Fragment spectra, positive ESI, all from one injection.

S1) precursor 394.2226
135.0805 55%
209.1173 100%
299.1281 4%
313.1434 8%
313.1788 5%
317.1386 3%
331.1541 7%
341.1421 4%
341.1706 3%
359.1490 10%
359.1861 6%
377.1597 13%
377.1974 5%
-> Likely Bisphenol A bis(2,3-dihydroxypropyl) ether, CC(C)(c1ccc(OCC(O)CO)cc1)c1ccc(OCC(O)CO)cc1 or a close isomer (C21H28O6, [M+NH4]+). Class: Benzene and substituted derivatives. Confidence 0.89. RT = 390 s.
Peak formulas, by exact mass: m/z 135.0805 C9H11O+; m/z 209.1173 C12H17O3+; m/z 313.1434 C19H21O4+; m/z 331.1541 C19H23O5+; m/z 359.1861 C21H27O5+; m/z 377.1974 C21H29O6+
Candidates for C21H28O6 [M+NH4]+, with the chance of each: Bisphenol A bis(2,3-dihydroxypropyl) ether, CC(C)(c1ccc(OCC(O)CO)cc1)c1ccc(OCC(O)CO)cc1 (45%); other (55%)

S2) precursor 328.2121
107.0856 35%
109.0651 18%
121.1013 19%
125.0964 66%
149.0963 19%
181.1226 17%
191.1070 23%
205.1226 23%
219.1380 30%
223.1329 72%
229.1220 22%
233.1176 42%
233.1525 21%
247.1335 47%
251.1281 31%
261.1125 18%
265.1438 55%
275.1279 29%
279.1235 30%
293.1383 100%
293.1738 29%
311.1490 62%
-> Ion C17H30NO5+, likely [M+NH4]+ of C17H26O5; structure open. Confidence 0.86. RT = 395 s.
Peak formulas, by exact mass: m/z 107.0856 C8H11+; m/z 109.0651 C7H9O+; m/z 121.1013 C9H13+; m/z 125.0964 C8H13O+; m/z 149.0963 C10H13O+; m/z 181.1226 C11H17O2+; m/z 219.1380 C14H19O2+; m/z 223.1329 C13H19O3+; m/z 229.1220 C15H17O2+; m/z 233.1176 C14H17O3+; m/z 247.1335 C15H19O3+; m/z 251.1281 C14H19O4+; m/z 265.1438 C15H21O4+

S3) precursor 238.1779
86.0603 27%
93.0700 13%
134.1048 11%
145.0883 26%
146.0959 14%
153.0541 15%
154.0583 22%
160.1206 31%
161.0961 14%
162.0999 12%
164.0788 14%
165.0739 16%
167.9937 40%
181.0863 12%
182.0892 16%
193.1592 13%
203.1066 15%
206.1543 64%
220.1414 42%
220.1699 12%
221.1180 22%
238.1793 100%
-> Composition C12H25NNaO2+; not identified further. This ion alone may not settle the call. RT = 399 s

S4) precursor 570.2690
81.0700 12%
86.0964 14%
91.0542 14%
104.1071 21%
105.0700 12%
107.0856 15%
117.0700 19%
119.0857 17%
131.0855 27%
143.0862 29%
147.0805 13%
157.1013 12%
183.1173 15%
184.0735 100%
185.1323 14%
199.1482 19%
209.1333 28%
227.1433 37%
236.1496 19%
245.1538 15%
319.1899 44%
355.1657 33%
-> Ranked ion formulas (unconfirmed): C31H40NO9+ (score 0.33, explains 94%). By mass alone: 157.1013 C12H13+, 143.0862 C11H11+, 131.0855 C10H11+, 119.0857 C9H11+, 117.0700 C9H9+, 107.0856 C8H11+, 105.0700 C8H9+, 104.1071 C5H14NO+, 91.0542 C7H7+, 86.0964 C5H12N+, 81.0700 C6H9+. RT = 399 s

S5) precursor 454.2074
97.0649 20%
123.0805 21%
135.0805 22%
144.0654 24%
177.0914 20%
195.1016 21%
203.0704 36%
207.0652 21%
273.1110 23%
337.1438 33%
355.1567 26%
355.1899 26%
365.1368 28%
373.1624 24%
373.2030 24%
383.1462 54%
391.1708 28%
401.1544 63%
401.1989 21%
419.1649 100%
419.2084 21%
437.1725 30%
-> Composition C22H32NO9+; not identified further. This scan alone may not settle the call. Confidence 0.98. RT = 402 s.
Peak formulas, by exact mass: m/z 97.0649 C6H9O+; m/z 123.0805 C8H11O+; m/z 135.0805 C9H11O+; m/z 177.0914 C11H13O2+; m/z 195.1016 C11H15O3+; m/z 203.0704 C12H11O3+; m/z 207.0652 C11H11O4+; m/z 337.1438 C21H21O4+

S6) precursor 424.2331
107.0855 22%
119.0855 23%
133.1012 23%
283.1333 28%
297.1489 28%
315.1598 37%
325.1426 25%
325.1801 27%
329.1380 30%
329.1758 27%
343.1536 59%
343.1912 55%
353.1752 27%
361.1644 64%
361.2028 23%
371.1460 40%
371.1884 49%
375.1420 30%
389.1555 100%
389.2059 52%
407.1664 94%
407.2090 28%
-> Ion C22H34NO7+, likely [M+NH4]+ of C22H30O7; structure open. Confidence 0.87. RT = 403 s.
Peak formulas, by exact mass: m/z 107.0855 C8H11+; m/z 119.0855 C9H11+; m/z 133.1012 C10H13+; m/z 297.1489 C19H21O3+; m/z 315.1598 C19H23O4+; m/z 325.1801 C21H25O3+; m/z 329.1380 C19H21O5+; m/z 329.1758 C20H25O4+; m/z 343.1536 C20H23O5+; m/z 343.1912 C21H27O4+; m/z 353.1752 C22H25O4+; m/z 361.1644 C20H25O6+

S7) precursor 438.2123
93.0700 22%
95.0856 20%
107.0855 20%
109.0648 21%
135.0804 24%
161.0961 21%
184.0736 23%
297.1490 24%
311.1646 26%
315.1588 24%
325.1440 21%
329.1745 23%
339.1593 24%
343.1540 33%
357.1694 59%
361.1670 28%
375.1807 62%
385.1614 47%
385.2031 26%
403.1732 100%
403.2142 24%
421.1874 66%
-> Ion C22H32NO8+, likely [M+NH4]+ of C22H28O8; structure open. Confidence 0.94. RT = 403 s.
Peak formulas, by exact mass: m/z 93.0700 C7H9+; m/z 95.0856 C7H11+; m/z 107.0855 C8H11+; m/z 109.0648 C7H9O+; m/z 135.0804 C9H11O+; m/z 161.0961 C11H13O+; m/z 184.0736 C9H12O4+•; m/z 297.1490 C19H21O3+; m/z 311.1646 C20H23O3+; m/z 315.1588 C19H23O4+; m/z 325.1440 C20H21O4+; m/z 329.1745 C20H25O4+; m/z 339.1593 C21H23O4+; m/z 343.1540 C20H23O5+; m/z 357.1694 C21H25O5+; m/z 375.1807 C21H27O6+; m/z 421.1874 C22H29O8+

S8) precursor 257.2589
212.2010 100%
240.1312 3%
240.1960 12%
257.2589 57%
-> [M+H]+ of C15H32N2O, probably N-[3-(dimethylamino)propyl]decanamide, CCCCCCCCCC(=O)NCCCN(C)C. Class: Fatty Acyls. Confidence 0.77. RT = 405 s.
Peak formulas, by exact mass: m/z 212.2010 C13H26NO+; m/z 257.2589 precursor
Candidates for C15H32N2O [M+H]+, with the chance of each: N-[3-(dimethylamino)propyl]decanamide, CCCCCCCCCC(=O)NCCCN(C)C (77%); other (23%)

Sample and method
Source given for the study: Ocean Environmental Samples
Acquired on: Q Exactive
Study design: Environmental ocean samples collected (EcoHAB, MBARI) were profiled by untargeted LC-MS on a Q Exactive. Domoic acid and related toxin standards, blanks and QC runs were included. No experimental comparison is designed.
Method: Q Exactive
Data set: 220420 EcoHABMBARI0421 EnvMetabOrbi
MassIVE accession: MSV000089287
